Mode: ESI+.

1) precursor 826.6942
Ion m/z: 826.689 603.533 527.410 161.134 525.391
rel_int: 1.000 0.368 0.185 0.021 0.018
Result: Best ion formula, uncertain: C52H92NO6+. RT 9.7 min.
Peaks:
- 826.689 = precursor
- 603.533 = C39H71O4+
- 527.410 = C34H55O4+
- 525.391 = C34H53O4+

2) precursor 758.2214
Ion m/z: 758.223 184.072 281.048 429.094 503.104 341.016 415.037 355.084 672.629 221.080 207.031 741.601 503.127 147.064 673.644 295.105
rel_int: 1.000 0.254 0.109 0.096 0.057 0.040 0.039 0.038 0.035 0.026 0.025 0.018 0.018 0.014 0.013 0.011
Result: Reads as siloxane background ion. Confidence 0.95. RT 8.9 min.

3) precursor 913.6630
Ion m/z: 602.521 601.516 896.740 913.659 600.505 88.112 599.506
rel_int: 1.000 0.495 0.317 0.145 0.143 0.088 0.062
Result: Best ion formula, uncertain: C57H94KO6+. RT 9.8 min.
Peaks:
- 913.659 = precursor
- 602.521 = C41H71K+•
- 601.516 = C39H69O4+
- 600.505 = C41H69K+•
- 599.506 = C39H67O4+

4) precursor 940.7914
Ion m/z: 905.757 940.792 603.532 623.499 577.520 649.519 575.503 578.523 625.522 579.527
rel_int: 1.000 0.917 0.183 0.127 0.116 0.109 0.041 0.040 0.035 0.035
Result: Best ion formula, uncertain: C59H106NO7+. RT 9.4 min.
Peaks:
- 940.792 = precursor
- 905.757 = C59H101O6+ loss of H2O + NH3
- 603.532 = C39H71O4+
- 577.520 = C37H69O4+
- 575.503 = C37H67O4+

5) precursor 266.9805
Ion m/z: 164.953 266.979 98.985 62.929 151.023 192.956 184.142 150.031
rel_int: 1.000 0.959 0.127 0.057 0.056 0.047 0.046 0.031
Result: Reads as inorganic or metal-containing ion. Confidence 0.80. RT 8.9 min.

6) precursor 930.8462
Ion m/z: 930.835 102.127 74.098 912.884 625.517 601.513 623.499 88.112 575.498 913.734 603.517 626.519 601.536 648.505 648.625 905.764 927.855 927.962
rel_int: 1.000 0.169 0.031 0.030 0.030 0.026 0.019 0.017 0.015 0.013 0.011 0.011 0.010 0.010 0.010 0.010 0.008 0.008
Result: Small ions: 102.127 C6H16N+, 88.112 C5H14N+. No confident formula. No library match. RT 10.2 min.

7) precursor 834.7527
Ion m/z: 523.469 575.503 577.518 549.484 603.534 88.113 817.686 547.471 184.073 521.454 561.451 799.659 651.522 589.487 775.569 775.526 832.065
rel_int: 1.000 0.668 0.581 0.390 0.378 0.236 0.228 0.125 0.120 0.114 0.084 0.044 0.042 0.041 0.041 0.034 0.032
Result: Best ion formula, uncertain: C52H100NO6+. A better scan would help confirm this. Confidence 0.90. RT 9.6 min.
Peaks:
- 603.534 = C39H71O4+
- 577.518 = C37H69O4+
- 575.503 = C37H67O4+
- 547.471 = C35H63O4+
- 521.454 = C33H61O4+
- 184.073 = C9H12O4+•

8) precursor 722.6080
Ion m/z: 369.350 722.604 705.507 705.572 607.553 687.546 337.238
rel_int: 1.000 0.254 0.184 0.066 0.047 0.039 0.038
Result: Probably CE 20:4;O2, C47H76O4, as [M+NH4]+. Confidence 0.85. RT 8.8 min.
Peaks:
- 722.604 = precursor
- 369.350 = C27H45+

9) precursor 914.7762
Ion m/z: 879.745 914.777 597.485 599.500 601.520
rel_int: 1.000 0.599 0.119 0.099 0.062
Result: Best ion formula, uncertain: C57H104NO7+. RT 9.1 min.
Peaks:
- 914.777 = precursor
- 879.745 = C57H99O6+ loss of H2O + NH3
- 601.520 = C39H69O4+
- 599.500 = C39H67O4+
- 597.485 = C39H65O4+

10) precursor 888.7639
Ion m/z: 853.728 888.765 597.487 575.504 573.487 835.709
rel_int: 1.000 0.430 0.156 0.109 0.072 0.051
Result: Ion C55H102NO7+, likely [M+NH4]+ of C55H98O7; structure open. Confidence 0.99. RT 9.1 min.
Peaks:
- 888.765 = precursor
- 853.728 = C55H97O6+ loss of H2O + NH3
- 575.504 = C37H67O4+
- 573.487 = C37H65O4+

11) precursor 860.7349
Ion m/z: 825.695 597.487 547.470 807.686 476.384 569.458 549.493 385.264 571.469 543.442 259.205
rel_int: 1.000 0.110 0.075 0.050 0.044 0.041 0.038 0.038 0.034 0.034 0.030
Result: Ion C53H98NO7+, likely [M+NH4]+ of C53H94O7; structure open. Confidence 0.93. RT 8.8 min.
Peaks:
- 825.695 = C53H93O6+ loss of H2O + NH3
- 807.686 = C53H91O5+ loss of 2 H2O + NH3
- 547.470 = C35H63O4+

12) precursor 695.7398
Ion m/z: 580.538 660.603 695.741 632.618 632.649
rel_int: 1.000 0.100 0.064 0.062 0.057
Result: Reads as inorganic or metal-containing ion. Confidence 0.80. RT 9.0 min.

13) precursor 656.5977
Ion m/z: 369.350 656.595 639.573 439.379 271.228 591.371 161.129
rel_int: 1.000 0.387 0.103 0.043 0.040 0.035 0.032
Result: Ion C43H78NO3+, likely [M+NH4]+ of C43H74O3; structure open. Confidence 0.76. RT 9.5 min.
Peaks:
- 656.595 = precursor
- 639.573 = C43H75O3+ loss of NH3
- 369.350 = C27H45+
- 271.228 = C16H31O3+

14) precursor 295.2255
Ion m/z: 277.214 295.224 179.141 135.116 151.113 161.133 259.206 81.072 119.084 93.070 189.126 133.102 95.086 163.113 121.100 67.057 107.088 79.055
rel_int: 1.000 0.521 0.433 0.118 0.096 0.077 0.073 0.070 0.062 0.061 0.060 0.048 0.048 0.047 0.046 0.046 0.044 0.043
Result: Mass differences fit H2O to 277.214. Small ions: 161.133 C12H17+, 93.070 C7H9+. No confident formula. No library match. RT 9.5 min.

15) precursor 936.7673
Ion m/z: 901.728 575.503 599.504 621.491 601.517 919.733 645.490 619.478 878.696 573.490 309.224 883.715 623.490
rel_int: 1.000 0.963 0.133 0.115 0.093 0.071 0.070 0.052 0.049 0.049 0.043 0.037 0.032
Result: Best ion formula, uncertain: C59H102NO7+. RT 9.1 min.
Peaks:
- 919.733 = C59H99O7+ loss of NH3
- 901.728 = C59H97O6+ loss of H2O + NH3
- 601.517 = C39H69O4+
- 599.504 = C39H67O4+
- 575.503 = C37H67O4+

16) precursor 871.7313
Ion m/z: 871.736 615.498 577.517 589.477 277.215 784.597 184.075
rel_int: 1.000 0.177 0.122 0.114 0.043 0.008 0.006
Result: Best ion formula, uncertain: C55H99O7+. RT 9.5 min.
Peaks:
- 871.736 = precursor
- 615.498 = C39H67O5+
- 577.517 = C37H69O4+
- 277.215 = C18H29O2+

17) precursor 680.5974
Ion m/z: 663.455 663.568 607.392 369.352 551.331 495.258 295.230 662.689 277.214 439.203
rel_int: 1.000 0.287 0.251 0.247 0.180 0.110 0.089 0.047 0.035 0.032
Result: Best ion formula, uncertain: C45H78NO3+. Another ion of the same compound would help confirm this. RT 9.5 min.

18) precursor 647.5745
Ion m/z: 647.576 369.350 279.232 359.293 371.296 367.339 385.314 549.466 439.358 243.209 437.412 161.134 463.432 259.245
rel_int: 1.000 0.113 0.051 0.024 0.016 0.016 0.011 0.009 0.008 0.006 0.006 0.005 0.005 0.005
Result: A weak lead: CE 18:3, C45H74O2, [M+H]+. Confidence 0.52. RT 9.3 min.
Peaks:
- 647.576 = precursor
- 549.466 = C38H61O2+ loss of C7H14
- 463.432 = C34H55+
- 439.358 = C30H47O2+
- 437.412 = C32H53+
- 371.296 = C25H39O2+
- 369.350 = C27H45+
- 359.293 = C24H39O2+
- 279.232 = C18H31O2+

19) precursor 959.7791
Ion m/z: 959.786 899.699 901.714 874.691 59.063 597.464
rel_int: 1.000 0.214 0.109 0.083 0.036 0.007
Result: Best ion formula, uncertain: C61H103N2O6+. Another ion of the same compound would help confirm this. Confidence 0.64. RT 9.9 min.
Peaks:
- 959.786 = precursor
- 901.714 = C58H95NO6+•
- 899.699 = C58H93NO6+•
- 874.691 = C56H92NO6+ loss of C5H11N

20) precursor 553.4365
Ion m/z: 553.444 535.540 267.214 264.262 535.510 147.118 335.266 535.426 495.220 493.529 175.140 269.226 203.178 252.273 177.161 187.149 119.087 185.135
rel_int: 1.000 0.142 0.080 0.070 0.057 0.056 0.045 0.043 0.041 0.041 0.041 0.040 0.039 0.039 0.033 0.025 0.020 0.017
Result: Mass differences fit H2O to 535.426. Small ions: 147.118 C11H15+. No confident formula. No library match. RT 8.8 min.

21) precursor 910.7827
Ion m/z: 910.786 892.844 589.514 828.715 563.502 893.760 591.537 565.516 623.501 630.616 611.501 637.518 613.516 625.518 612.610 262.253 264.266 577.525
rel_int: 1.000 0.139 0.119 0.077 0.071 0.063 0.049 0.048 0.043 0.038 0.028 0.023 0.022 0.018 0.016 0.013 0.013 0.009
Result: Ion formula C58H104NO6+; adduct and structure open. Confidence 0.99. RT 10.4 min.
Peaks:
- 910.786 = precursor
- 893.760 = C58H101O6+ loss of NH3
- 637.518 = C42H69O4+
- 630.616 = C42H80NO2+
- 625.518 = C41H69O4+
- 623.501 = C41H67O4+
- 613.516 = C40H69O4+
- 612.610 = C42H78NO+
- 611.501 = C40H67O4+
- 565.516 = C36H69O4+
- 563.502 = C36H67O4+
- 262.253 = C18H32N+

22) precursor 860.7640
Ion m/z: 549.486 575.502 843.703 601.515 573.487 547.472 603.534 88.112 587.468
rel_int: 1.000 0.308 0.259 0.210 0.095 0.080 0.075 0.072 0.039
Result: Ion C54H102NO6+, likely [M+NH4]+ of C54H98O6; structure open. A better scan would help confirm this. Confidence 0.81. RT 9.7 min.
Peaks:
- 603.534 = C39H71O4+
- 575.502 = C37H67O4+
- 573.487 = C37H65O4+
- 549.486 = C35H65O4+
- 547.472 = C35H63O4+

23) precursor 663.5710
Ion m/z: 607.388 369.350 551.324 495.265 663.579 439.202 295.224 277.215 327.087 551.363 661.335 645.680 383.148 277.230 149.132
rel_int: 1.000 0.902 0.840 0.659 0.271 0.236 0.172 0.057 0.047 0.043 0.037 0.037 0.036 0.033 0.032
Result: Ion C45H75O3+, likely [M+H]+ of C45H74O3; structure open. RT 9.8 min.

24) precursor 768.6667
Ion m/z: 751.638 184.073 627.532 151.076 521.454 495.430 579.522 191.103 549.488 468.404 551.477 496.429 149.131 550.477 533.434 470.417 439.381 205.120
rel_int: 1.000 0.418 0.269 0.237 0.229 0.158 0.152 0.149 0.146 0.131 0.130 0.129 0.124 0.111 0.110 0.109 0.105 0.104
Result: Mass differences fit NH3 to 751.638. Small ions: 151.076 C9H11O2+. No confident formula. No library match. RT 9.5 min.

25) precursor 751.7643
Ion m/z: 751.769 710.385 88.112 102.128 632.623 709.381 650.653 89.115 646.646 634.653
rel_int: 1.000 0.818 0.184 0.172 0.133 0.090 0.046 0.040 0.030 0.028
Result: Small ions: 102.128 C6H16N+, 88.112 C5H14N+. No confident formula. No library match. RT 9.0 min.

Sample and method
Method: positive mode QTOF
Run type: pooled QC
Project: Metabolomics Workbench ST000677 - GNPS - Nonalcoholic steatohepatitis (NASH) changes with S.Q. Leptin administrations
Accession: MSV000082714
